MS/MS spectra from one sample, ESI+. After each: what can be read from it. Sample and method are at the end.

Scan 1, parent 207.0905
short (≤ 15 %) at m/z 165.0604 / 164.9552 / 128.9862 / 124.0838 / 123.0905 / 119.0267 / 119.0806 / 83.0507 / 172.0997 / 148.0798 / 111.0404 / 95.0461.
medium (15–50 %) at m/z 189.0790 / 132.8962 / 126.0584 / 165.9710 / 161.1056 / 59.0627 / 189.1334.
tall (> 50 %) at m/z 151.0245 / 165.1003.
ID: Neutral losses: H2O to 189.0790. By mass alone: 119.0806 C4H11N2O2+. Eluted at 2.5 min.

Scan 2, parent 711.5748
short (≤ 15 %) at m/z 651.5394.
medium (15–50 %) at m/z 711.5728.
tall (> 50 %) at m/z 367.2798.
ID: Best ion formula, uncertain: C40H80NaO8+. Another ion of the same compound would help confirm this. Eluted at 3.3 min.
Assigned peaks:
  367.2798 = C20H40NaO4+
  711.5728 = precursor

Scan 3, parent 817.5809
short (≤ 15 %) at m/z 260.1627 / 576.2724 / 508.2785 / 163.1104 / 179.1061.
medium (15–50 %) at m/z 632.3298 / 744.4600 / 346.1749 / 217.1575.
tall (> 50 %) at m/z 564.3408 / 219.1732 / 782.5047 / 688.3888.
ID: Best ion formula, uncertain: C48H81O10+. This spectrum alone may not be enough to confirm it. Eluted at 5.3 min.

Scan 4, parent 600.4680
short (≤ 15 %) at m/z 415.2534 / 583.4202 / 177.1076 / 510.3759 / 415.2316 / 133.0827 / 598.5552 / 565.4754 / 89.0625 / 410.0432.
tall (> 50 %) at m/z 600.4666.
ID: [M+NH4]+ of C30H62O10; a weak lead is Polidocanol, CCCCCCCCCCCCOCCOCCOCCOCCOCCOCCOCCOCCOCCO or something close to it. Eluted at 5.3 min.

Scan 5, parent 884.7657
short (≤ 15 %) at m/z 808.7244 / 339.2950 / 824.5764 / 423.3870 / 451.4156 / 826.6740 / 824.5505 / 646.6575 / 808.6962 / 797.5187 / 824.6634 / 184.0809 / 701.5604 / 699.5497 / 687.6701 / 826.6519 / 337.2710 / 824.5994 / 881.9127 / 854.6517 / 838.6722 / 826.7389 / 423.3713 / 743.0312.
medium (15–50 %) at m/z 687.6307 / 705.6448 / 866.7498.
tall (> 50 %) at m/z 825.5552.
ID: Best ion formula, uncertain: C56H102NO6+. Eluted at 8.7 min.

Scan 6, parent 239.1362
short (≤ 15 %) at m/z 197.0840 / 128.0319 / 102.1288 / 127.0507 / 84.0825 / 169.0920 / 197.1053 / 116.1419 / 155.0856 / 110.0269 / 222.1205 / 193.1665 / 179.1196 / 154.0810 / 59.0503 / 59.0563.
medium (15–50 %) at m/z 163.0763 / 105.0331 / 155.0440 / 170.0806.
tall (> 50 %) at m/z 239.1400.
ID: By mass alone: 155.0440 C6H7N2O3+. Eluted at 10.8 min.

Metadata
Sample origin: Mus musculus
Treatment: high-fat diet plus streptozotocin
Material: sciatic nerve
Strain: C57BL/6
Time: 24 weeks of age
Dataset: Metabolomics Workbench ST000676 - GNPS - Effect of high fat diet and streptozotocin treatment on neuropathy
